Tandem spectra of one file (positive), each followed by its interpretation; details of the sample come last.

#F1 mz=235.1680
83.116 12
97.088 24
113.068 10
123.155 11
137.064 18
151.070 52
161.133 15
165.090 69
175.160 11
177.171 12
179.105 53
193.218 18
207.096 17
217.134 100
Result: Tentative composition C15H23O2+. Much of the strong signal is not assigned to this ion. Eluted at 879 s.

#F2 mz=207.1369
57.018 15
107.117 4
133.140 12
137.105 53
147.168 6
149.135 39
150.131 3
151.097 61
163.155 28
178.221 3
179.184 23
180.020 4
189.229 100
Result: Ion formula C13H19O2+; adduct and structure open. A better scan would help confirm this. Much of the strong signal is not assigned to this ion. Eluted at 884 s.

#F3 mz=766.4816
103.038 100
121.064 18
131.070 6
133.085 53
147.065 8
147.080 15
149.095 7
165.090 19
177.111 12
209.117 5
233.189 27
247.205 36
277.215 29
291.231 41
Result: Fragments with one fitting formula: 149.095 C10H13O+, 133.085 C6H13O3+, 131.070 C6H11O3+, 121.064 C8H9O+, 103.038 C4H7O3+. Possible markers: 133.085 (polyethylene glycol unit). Eluted at 873 s.

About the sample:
Species: Homo sapiens
Acquired on: LTQ Orbitrap Velos
Study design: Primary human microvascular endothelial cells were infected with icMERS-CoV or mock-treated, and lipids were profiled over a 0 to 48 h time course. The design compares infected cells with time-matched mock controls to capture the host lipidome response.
Time: 48 h
Treatment: mock infection
Method: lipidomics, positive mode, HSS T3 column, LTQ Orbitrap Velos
Extract: MPLEx chloroform phase (lipids)
Material: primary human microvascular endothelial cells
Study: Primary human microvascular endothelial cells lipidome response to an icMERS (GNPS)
Tags: omics, lipidomics, MERS-CoV
